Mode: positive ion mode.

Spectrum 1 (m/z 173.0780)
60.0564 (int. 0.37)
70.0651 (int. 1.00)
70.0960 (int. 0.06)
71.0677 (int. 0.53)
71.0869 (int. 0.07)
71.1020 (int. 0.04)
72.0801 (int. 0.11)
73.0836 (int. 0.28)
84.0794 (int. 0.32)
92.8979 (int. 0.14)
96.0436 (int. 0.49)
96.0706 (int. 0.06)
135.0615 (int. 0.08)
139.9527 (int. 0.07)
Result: No confident match or formula. Elutes at 89 s.

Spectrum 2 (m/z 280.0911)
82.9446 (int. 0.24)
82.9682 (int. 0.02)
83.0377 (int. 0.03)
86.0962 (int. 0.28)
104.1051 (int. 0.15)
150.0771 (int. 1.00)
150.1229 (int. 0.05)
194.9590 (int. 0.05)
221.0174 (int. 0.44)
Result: Ion formula C8H20NNaO6P+; adduct and structure open. Elutes at 91 s.

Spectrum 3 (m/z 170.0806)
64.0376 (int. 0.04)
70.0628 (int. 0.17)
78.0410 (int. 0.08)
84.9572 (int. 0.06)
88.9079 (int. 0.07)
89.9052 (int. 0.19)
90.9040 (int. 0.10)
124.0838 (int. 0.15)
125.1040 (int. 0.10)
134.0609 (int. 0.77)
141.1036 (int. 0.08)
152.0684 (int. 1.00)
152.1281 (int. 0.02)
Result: Ion formula C8H12NO3+; adduct and structure open. A better scan would help confirm this. Elutes at 94 s.

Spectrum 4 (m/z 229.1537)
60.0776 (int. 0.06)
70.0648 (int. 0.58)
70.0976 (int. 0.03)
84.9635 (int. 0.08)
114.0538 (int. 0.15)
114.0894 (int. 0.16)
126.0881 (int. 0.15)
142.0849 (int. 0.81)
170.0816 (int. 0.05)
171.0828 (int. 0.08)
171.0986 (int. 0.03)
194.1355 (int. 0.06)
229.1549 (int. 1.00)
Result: [M]+ of C11H21N2O3; best candidate, uncertain: Tmap, CC(C(=O)N1CCCC1C(=O)[O-])[N+](C)(C)C. Class: Carboxylic acids and derivatives. A better scan would help confirm this. Elutes at 94 s.
Ranked candidates for C11H20N2O3 [M]+: 0.65 Tmap, CC(C(=O)N1CCCC1C(=O)[O-])[N+](C)(C)C; 0.35 none of these

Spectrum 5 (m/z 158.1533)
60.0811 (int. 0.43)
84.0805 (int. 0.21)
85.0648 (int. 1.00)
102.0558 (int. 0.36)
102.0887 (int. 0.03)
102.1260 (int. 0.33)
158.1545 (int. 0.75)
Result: Ion C9H20NO+, likely [M+H]+ of C9H19NO; structure open. Elutes at 94 s.
Ranked candidates for C9H19NO [M+H]+: 0.20 2,2,6,6-Tetramethyl-4-piperidinol, CC1(C)CC(O)CC(C)(C)N1; 0.05 5-(butan-2-ylamino)pentan-2-one, CCC(C)NCCCC(C)=O; 0.03 5-(butan-2-ylamino)pentanal, CCC(C)NCCCCC=O; 0.72 none of these

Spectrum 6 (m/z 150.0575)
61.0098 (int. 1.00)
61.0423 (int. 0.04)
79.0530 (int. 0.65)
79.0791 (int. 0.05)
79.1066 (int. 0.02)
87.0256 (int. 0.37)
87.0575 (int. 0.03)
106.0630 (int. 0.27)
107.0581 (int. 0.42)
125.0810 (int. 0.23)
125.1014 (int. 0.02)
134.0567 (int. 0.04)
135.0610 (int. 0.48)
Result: Tentative composition C5H12NO2S+. A better scan would help confirm this. Much of the strong signal is not assigned to this ion. Elutes at 97 s.

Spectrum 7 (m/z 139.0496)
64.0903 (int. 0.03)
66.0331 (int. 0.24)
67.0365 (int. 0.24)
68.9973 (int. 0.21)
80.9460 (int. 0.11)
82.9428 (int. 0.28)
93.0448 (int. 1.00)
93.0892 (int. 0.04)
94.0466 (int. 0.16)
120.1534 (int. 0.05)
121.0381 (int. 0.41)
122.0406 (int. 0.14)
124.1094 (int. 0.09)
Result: Ion C6H7N2O2+, likely [M+H]+ of C6H6N2O2; structure open. A better scan would help confirm this. Elutes at 99 s.
Ranked candidates for C6H6N2O2 [M+H]+: 0.39 Urocanic acid, O=C(O)C=Cc1cnc[nH]1; 0.09 2-(1H-pyrimidin-6-ylidene)acetic acid, O=C(O)C=C1C=CN=CN1; 0.04 N=C1N=CC=CC1C(=O)O (in silico); 0.48 none of these

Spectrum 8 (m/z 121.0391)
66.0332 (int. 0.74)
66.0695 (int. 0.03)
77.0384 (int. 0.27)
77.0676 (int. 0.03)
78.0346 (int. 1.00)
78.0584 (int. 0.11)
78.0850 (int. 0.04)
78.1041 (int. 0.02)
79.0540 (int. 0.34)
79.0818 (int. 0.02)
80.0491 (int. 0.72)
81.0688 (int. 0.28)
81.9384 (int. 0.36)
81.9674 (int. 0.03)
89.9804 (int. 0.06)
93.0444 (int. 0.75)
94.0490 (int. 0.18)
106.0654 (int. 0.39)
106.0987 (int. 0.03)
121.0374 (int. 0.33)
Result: Ion formula C6H5N2O+; adduct and structure open. A better scan would help confirm this. Elutes at 99 s.

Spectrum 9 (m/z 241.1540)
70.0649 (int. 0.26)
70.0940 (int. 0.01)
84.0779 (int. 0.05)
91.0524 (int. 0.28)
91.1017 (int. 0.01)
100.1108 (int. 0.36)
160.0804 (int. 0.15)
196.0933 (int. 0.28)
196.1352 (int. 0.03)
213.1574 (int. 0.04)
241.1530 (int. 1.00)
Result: Tentative composition C12H21N2O3+. A better scan would help confirm this. Elutes at 100 s.

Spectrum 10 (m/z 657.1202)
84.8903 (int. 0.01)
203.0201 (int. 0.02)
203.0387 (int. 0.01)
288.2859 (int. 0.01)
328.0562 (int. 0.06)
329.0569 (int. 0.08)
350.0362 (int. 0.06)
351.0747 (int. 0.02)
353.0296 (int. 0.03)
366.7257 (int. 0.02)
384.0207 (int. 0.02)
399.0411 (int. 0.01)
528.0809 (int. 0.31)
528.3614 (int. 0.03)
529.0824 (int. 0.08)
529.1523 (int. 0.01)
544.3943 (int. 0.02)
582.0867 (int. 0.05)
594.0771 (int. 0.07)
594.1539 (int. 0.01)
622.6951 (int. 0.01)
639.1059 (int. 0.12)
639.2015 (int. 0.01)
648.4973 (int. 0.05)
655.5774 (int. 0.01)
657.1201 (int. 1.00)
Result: Neutral losses: H2O to 639.1059, C2H5NO2 to 582.0867. Elutes at 100 s.

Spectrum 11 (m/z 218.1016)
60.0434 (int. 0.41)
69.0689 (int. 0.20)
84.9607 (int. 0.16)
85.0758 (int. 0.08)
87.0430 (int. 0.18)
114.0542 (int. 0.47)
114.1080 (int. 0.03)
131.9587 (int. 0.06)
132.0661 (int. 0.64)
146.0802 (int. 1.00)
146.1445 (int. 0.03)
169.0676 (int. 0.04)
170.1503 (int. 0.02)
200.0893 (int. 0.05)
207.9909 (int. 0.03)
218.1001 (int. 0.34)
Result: Ion C9H16NO5+, likely [M+H]+ of C9H15NO5; structure open. Elutes at 102 s.

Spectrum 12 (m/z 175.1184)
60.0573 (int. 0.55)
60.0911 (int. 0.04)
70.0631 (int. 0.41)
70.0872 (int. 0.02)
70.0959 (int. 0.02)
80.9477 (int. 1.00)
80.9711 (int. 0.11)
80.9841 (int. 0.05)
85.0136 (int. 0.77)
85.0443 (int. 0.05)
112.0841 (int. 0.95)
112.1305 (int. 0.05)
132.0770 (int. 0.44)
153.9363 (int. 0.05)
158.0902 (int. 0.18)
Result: Ion formula C6H15N4O2+; adduct and structure open. Much of the strong signal is not assigned to this ion. Elutes at 103 s.

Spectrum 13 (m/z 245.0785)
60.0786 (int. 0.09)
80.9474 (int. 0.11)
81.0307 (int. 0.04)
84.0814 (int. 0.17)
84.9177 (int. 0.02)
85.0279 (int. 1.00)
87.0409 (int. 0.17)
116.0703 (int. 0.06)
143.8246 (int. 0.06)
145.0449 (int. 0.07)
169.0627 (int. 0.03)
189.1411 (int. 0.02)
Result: Unknown. Elutes at 105 s.

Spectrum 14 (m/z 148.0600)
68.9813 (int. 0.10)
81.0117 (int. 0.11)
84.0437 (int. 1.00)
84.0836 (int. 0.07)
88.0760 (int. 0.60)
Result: Tentatively glutamic acid, NC(CCC(=O)O)C(=O)O or a related isomer (C5H9NO4, [M+H]+). Elutes at 105 s.
Ranked candidates for C5H9NO4 [M+H]+: 0.48 glutamic acid, NC(CCC(=O)O)C(=O)O; 0.05 4-Hydroxyglutamate semialdehyde, NC(CC(O)C=O)C(=O)O; 0.47 none of these

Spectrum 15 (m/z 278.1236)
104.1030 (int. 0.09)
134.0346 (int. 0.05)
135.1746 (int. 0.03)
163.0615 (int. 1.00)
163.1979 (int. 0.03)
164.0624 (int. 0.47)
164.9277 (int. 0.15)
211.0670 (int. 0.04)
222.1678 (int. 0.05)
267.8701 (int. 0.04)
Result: Main product ions: 163.0615 C7H7N4O+, 134.0346 C6H4N3O+. [M+H]+ of C12H15N5O3; best candidate, uncertain: Queuine, Nc1nc2[nH]cc(CNC3C=CC(O)C3O)c2c(=O)[nH]1. Elutes at 107 s.
Ranked candidates for C12H15N5O3 [M+H]+: 0.69 Queuine, Nc1nc2[nH]cc(CNC3C=CC(O)C3O)c2c(=O)[nH]1; 0.31 none of these

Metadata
Sample origin: Homo sapiens
Mass spectrometer: 6540 Q-TOF LC/MS
Preparation in this study: Intracellular metabolites extracted with cold acetonitrile/water and methanol:ACN:water; HSS T3 C18 reversed-phase UPLC, Agilent 6540 Q-TOF, positive mode, data-dependent MS/MS.
Material: MAIT cells (CD161+ TCR Va7.2+), intracellular extract
Time: 16 h
Treatment: anti-CD3/CD28 antibodies
Title: Metabolomics Workbench ST001653 - GNPS Mucosal-Associated-Invariant-T (MAIT) cells stimulated with IL-12/IL-12, anti-CD3/CD28 or both for 16 hours
Keywords: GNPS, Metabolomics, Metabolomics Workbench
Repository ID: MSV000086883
